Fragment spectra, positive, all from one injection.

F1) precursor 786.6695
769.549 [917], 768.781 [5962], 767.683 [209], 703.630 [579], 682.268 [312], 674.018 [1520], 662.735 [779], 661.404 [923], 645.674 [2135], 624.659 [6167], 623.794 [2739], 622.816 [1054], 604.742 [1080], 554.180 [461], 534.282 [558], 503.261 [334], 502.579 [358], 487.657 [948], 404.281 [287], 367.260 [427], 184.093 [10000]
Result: Best ion formula, uncertain: C46H90NO8+. The selected precursor is its M+2 isotope peak. RT = 61.0 min

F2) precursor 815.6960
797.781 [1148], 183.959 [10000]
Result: Best ion formula, uncertain: C47H96N2O6P+. Some main peaks are unassigned, so the spectrum may be mixed. RT = 61.0 min

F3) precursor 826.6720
809.675 [764], 808.667 [10000] (C48H90NO8+ loss of H2O), 807.450 [740], 790.212 [588], 784.454 [534], 783.590 [560], 768.181 [441], 685.687 [2643] (C47H89O2+), 663.601 [531], 646.785 [610], 549.778 [784], 441.380 [596], 423.172 [564], 184.095 [514]
Result: Probably HexCer 42:2;O3, C48H91NO9, as [M+H]+. Estimated probability 0.71. RT = 61.0 min

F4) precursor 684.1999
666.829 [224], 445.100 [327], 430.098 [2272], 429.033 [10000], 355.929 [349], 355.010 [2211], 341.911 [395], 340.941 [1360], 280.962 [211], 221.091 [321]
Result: Reads as siloxane background ion. This scan alone may not settle the call. Estimated probability 0.93. RT = 61.1 min

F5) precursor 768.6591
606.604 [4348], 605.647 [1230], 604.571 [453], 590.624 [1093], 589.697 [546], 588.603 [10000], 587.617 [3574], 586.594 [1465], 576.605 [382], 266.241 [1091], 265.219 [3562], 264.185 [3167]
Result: Best ion formula, uncertain: C46H88NO7+. The selected precursor is its M+2 isotope peak. RT = 61.1 min

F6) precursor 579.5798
327.336 [2124] (C20H43N2O+), 324.326 [249], 313.321 [2230] (C19H41N2O+), 310.310 [10000] (C20H40NO+), 309.326 [2042] (C20H41N2+), 296.295 [9756] (C19H38NO+), 295.311 [2056] (C19H39N2+), 282.279 [204], 266.256 [295], 265.252 [237], 149.132 [287], 137.132 [268], 136.120 [207], 135.117 [650] (C10H15+), 124.120 [202], 123.117 [628] (C9H15+), 122.104 [295], 121.101 [707] (C9H13+), 111.117 [356], 110.104 [485], 109.101 [1389] (C8H13+), 107.085 [205], 98.105 [326], 97.101 [920] (C7H13+), 96.089 [622], 95.086 [2458] (C7H11+), 93.070 [255]
Result: Tentatively N-[2-(heptadecanoylamino)ethyl]octadecanamide, CCCCCCCCCCCCCCCCCC(=O)NCCNC(=O)CCCCCCCCCCCCCCCC or a related isomer (C37H74N2O2, [M+H]+). Estimated probability 0.60. RT = 61.1 min.
Possible structures for C37H74N2O2 [M+H]+ (probability): 60% N-[2-(heptadecanoylamino)ethyl]octadecanamide, CCCCCCCCCCCCCCCCCC(=O)NCCNC(=O)CCCCCCCCCCCCCCCC | 4% N-[(octadecanoylamino)methyl]octadecanamide, CCCCCCCCCCCCCCCCCC(=O)NCNC(=O)CCCCCCCCCCCCCCCCC | 36% something else

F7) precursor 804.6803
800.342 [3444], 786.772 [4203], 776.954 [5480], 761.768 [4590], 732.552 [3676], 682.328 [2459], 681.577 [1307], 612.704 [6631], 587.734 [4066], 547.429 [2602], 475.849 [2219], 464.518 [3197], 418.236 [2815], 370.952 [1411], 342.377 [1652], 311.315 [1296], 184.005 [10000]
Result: Best ion formula, uncertain: C46H95NO7P+. This scan alone may not settle the call. RT = 61.1 min

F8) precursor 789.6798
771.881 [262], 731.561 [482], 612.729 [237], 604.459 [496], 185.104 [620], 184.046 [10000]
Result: Best ion formula, uncertain: C45H94N2O6P+. This scan alone may not settle the call. RT = 61.1 min

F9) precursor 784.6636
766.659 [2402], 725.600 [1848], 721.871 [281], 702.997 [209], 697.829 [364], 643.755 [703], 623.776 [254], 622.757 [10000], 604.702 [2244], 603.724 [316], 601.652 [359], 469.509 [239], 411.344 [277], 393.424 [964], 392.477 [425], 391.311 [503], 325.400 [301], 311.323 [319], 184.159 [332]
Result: Best ion formula, uncertain: C46H90NO8+. Some main peaks are unassigned, so the spectrum may be mixed. RT = 61.2 min

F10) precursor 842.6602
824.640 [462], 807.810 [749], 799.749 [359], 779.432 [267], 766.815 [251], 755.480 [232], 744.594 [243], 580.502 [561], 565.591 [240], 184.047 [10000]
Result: Composition C48H93NO8P+; not identified further. This scan alone may not settle the call. RT = 61.2 min

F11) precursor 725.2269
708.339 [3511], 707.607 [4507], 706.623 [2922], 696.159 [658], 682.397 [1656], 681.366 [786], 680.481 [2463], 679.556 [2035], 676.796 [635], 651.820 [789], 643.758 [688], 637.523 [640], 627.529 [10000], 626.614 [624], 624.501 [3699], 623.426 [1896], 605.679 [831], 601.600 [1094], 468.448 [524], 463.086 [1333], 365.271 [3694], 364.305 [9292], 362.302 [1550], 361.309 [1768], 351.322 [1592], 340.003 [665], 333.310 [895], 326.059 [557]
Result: Best ion formula, uncertain: C33H41O18+. This scan alone may not settle the call. Some main peaks are unassigned, so the spectrum may be mixed. RT = 61.2 min

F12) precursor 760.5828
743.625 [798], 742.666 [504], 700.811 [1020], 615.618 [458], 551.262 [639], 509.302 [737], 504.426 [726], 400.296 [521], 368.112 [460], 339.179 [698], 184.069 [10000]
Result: Composition C42H83NO8P+; not identified further. RT = 61.2 min

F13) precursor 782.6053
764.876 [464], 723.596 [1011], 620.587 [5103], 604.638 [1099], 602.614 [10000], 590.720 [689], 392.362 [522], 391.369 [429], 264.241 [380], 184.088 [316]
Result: Best ion formula, uncertain: C45H85NO7P+. This scan alone may not settle the call. RT = 61.3 min

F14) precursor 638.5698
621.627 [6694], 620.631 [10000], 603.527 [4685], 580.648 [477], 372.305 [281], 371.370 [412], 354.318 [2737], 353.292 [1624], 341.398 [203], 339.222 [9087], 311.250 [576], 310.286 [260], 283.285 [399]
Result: Best ion formula, uncertain: C39H76NO5+. Some main peaks are unassigned, so the spectrum may be mixed. RT = 61.3 min

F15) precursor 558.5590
558.560 [1092] (C38H72NO+ precursor), 308.294 [219], 292.300 [10000] (C20H38N+), 264.268 [2517] (C18H34N+)
Result: Ion C38H72NO+, likely [M+H-2H2O]+ of C38H75NO3; structure open. Estimated probability 0.79. RT = 61.3 min

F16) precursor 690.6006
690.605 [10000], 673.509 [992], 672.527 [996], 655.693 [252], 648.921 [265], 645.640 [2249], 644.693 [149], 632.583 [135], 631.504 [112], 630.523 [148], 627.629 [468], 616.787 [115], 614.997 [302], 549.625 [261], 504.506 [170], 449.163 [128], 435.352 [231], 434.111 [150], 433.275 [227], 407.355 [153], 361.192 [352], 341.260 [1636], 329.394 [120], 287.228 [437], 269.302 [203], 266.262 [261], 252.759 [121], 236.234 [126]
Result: Best ion formula, uncertain: C43H80NO5+. This scan alone may not settle the call. RT = 61.4 min

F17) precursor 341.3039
341.304 [10000] (C21H41O3+ precursor), 285.278 [1429] (C18H37O2+ loss of C3H4O), 267.268 [287] (C18H35O+ loss of C3H6O2), 249.257 [154] (C18H33+ loss of C3H8O3), 229.216 [116], 215.200 [151] (C13H27O2+), 201.184 [120], 187.169 [116], 173.153 [95], 163.148 [110], 151.148 [120], 149.132 [127], 139.112 [128], 137.132 [406] (C10H17+), 135.117 [186] (C10H15+), 125.132 [124], 125.096 [131], 123.117 [1084] (C9H15+), 121.101 [151] (C9H13+), 117.091 [205] (C6H13O2+), 111.117 [698] (C8H15+), 109.101 [2068] (C8H13+), 107.085 [109], 103.075 [539] (C5H11O2+), 101.060 [94], 97.101 [1519] (C7H13+), 97.065 [113], 95.085 [3503] (C7H11+)
Result: Composition C21H41O3+; not identified further. Class: Glycerolipids. This scan alone may not settle the call. Estimated probability 0.98. RT = 61.4 min

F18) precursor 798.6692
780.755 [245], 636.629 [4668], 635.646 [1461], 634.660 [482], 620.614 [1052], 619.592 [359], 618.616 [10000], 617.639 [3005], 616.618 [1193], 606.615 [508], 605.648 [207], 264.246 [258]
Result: A weak lead: HexCer 41:2;O2, C47H89NO8, [M+H]+. The selected precursor is its M+2 isotope peak. Estimated probability 0.62. RT = 61.5 min

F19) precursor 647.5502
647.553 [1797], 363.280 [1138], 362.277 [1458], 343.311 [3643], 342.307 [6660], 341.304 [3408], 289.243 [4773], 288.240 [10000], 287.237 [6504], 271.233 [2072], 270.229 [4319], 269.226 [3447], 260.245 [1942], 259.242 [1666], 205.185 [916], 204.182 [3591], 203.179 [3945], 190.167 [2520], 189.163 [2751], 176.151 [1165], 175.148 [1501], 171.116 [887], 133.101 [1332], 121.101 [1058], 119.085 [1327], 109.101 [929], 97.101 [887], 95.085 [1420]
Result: By mass alone: 171.116 C13H15+, 133.101 C10H13+, 121.101 C9H13+, 119.085 C9H11+, 109.101 C8H13+, 97.101 C7H13+, 95.085 C7H11+. RT = 61.5 min

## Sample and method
Species: Mus musculus
Instrument: LTQ Orbitrap Velos
Study design: Lipidomics of C57BL/6J mouse cortex after infection with wild-type West Nile virus, an E218A mutant, or mock inoculation with PBS. Samples were collected at 1, 2, 4 and 6 days after infection with 5 mice per group.
Sample: time: 1 days; strain: C57BL/6J; method: LC-MS/MS lipidomics, positive mode, C18 150 mm; extract: MPLEx chloroform/methanol, lipid phase; treatment: West Nile virus E218A mutant; material: brain cortex
Dataset: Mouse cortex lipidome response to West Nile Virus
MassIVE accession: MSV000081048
